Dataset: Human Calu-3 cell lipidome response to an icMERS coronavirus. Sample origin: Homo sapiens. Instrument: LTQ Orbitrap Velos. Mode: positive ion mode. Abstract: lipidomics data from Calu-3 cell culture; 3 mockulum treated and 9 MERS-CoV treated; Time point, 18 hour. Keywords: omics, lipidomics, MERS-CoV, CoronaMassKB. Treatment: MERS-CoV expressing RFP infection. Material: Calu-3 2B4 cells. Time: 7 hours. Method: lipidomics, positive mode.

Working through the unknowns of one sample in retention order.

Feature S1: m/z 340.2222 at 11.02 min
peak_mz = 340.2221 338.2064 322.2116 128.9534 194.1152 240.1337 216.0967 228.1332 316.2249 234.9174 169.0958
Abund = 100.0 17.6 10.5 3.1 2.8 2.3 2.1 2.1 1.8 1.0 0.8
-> Neutral losses: H2O to 322.2116. Candidate ion formulas, none certain: C17H30N3O4+ (score 0.91, explains 48%). Top candidate: [M+H]+ of C17H29N3O4. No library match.

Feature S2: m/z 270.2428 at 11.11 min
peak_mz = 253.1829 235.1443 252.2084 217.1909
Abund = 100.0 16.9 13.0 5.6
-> Best ion formula, uncertain: C16H32NO2+. Much of the strong signal is not assigned to this ion.

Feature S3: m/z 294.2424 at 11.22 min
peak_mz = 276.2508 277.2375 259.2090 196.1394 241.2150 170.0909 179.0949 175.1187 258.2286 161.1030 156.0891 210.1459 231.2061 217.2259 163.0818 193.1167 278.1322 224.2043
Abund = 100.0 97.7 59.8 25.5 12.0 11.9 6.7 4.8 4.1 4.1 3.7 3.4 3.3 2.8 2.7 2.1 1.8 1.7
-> Ion formula C18H32NO2+; adduct and structure open. A better scan would help confirm this.

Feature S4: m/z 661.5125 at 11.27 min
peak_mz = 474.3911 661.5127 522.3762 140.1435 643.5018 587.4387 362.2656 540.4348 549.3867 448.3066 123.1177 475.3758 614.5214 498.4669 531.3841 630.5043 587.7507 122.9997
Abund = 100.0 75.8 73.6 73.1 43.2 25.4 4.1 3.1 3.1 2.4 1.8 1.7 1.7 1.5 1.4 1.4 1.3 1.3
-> Neutral losses: H2O to 643.5018. Small ions: 140.1435 C9H18N+. Formula: undetermined. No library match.

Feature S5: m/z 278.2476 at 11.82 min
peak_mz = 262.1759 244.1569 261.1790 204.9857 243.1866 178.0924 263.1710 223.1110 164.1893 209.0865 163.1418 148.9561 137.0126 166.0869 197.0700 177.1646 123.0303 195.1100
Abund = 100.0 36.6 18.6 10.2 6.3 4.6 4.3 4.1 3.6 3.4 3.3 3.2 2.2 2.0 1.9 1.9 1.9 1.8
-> Ion formula C18H32NO+; adduct and structure open. A better scan would help confirm this. Much of the strong signal is not assigned to this ion.

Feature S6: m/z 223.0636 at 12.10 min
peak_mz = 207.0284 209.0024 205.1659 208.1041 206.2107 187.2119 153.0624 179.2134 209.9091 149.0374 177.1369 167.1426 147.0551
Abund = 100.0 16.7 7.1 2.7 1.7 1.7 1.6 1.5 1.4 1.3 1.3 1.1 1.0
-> Likely siloxane background ion. A better scan would help confirm this.

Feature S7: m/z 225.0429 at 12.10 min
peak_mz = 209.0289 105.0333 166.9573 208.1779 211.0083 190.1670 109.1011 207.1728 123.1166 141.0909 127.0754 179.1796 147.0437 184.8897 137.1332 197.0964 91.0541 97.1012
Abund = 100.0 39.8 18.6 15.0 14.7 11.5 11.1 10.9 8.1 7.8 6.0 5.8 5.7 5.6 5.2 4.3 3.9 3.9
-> Small ions: 127.0754 C7H11O2+. Formula: undetermined. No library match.

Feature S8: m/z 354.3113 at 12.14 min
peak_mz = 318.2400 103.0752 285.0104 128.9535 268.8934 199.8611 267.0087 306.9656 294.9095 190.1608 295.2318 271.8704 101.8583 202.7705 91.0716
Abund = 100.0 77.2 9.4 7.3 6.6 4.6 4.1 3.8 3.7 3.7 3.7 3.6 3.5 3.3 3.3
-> Likely siloxane background ion. A better scan would help confirm this.

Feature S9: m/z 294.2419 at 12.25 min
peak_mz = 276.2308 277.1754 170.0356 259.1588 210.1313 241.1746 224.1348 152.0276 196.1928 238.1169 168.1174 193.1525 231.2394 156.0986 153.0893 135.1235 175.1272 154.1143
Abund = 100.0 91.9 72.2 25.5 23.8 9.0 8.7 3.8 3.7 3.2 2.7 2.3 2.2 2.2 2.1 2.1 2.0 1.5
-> Neutral losses: H2O to 276.2308. Ion formula C18H32NO2+; adduct and structure open. A better scan would help confirm this. Much of the strong signal is not assigned to this ion.

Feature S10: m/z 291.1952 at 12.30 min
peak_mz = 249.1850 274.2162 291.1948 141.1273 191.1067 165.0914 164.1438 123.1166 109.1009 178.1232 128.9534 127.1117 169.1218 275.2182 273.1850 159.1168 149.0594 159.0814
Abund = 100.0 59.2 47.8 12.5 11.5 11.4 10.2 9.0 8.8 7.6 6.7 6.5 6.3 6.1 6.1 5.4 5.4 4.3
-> Neutral losses: C2H2O to 249.1850. Ion C18H27O3+, likely [M+H]+ of C18H26O3; structure open. A better scan would help confirm this.

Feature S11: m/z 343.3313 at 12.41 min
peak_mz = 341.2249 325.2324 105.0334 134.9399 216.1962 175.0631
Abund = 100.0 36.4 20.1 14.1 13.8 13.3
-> Best ion formula, uncertain: C20H43N2O2+. A better scan would help confirm this.

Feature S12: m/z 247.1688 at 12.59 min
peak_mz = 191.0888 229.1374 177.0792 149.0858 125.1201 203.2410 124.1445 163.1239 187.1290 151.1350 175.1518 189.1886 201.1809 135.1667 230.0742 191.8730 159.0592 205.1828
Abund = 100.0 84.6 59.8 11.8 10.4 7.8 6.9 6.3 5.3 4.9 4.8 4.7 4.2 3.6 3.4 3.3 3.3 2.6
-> Ion formula C16H23O2+; adduct and structure open. A better scan would help confirm this. Much of the strong signal is not assigned to this ion.

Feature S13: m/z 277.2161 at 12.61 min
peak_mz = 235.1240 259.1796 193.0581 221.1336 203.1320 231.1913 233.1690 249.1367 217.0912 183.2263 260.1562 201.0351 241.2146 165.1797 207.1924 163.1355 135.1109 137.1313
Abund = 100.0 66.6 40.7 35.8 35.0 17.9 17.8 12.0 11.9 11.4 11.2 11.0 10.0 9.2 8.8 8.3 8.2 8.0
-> Best ion formula, uncertain: C18H29O2+. A better scan would help confirm this. Much of the strong signal is not assigned to this ion.

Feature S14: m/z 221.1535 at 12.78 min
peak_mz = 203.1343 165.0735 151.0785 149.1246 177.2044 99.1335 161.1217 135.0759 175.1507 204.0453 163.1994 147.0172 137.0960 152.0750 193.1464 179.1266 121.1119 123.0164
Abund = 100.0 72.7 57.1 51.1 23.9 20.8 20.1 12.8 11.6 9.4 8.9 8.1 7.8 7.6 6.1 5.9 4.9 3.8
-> Ion formula C14H21O2+; adduct and structure open. A better scan would help confirm this. Much of the strong signal is not assigned to this ion.

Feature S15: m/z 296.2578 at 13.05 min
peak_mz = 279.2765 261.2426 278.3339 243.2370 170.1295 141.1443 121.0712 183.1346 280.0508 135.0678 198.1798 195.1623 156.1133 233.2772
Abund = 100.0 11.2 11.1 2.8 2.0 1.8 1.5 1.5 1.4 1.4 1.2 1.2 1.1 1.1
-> Ion formula C18H34NO2+; adduct and structure open. A better scan would help confirm this. Much of the strong signal is not assigned to this ion.

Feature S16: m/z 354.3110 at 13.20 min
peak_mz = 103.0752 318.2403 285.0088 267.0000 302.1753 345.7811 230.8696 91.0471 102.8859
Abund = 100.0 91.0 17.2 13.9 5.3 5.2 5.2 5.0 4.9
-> Likely siloxane background ion. A better scan would help confirm this.

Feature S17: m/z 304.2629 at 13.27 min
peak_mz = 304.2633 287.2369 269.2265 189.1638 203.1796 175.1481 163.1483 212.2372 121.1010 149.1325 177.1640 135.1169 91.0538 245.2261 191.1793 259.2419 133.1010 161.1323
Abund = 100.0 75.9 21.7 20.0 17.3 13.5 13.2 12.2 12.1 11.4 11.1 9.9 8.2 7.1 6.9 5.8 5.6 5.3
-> Neutral losses: NH3 to 287.2369, H2O + NH3 to 269.2265. Ion C20H34NO+, likely [M+H]+ of C20H33NO; structure open. Class: Fatty Acyls.

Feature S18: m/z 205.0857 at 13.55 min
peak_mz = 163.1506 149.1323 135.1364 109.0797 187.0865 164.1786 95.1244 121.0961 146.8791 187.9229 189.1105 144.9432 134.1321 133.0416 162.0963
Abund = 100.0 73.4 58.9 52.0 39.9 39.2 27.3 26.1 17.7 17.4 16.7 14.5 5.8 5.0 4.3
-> Ion formula C12H13O3+; adduct and structure open. A better scan would help confirm this. Much of the strong signal is not assigned to this ion.

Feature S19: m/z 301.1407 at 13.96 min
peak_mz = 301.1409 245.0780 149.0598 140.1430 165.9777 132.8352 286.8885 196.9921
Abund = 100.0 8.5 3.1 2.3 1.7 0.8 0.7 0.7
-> Neutral losses: C4H8 to 245.0780. Best ion formula, uncertain: C16H22NaO4+.

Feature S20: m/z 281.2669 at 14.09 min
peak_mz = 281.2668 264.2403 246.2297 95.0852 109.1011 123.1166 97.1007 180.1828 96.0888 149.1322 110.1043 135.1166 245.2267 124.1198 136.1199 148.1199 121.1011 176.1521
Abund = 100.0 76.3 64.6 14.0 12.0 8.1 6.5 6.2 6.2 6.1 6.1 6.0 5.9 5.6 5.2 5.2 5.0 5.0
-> Neutral losses: NH3 to 264.2403, H2O + NH3 to 246.2297. Ion formula C18H34NO+; adduct and structure open. What was isolated is the M+1 isotope of that ion.

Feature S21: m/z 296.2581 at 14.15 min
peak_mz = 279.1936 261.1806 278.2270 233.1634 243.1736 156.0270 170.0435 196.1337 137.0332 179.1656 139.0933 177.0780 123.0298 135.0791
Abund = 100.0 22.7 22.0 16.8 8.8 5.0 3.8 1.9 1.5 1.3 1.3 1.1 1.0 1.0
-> Ion formula C18H34NO2+; adduct and structure open. A better scan would help confirm this. Much of the strong signal is not assigned to this ion.

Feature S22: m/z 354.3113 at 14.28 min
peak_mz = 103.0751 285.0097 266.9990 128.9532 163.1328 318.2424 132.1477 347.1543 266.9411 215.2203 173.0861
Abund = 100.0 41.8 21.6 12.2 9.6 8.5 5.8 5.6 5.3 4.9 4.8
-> Likely siloxane background ion.

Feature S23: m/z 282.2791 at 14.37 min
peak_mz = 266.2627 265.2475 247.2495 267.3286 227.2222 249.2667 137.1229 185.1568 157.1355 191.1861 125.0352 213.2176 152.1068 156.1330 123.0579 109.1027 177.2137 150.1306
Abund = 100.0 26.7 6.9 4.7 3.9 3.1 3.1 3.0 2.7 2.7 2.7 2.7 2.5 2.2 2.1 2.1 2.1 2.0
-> Best ion formula, uncertain: C18H36NO+.

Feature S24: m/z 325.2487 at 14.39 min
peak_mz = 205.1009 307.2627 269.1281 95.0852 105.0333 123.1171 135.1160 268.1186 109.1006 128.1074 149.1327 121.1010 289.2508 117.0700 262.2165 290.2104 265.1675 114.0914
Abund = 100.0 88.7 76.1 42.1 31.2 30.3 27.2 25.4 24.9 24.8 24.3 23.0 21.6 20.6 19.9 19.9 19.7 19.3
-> Best ion formula, uncertain: C18H33N2O3+. A better scan would help confirm this.

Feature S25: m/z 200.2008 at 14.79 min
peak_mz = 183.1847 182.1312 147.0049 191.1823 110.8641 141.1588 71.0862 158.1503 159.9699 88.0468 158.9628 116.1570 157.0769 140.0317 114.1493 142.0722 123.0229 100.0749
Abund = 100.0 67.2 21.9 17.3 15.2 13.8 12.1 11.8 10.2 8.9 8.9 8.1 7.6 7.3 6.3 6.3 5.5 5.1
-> Best ion formula, uncertain: C12H26NO+. Much of the strong signal is not assigned to this ion.
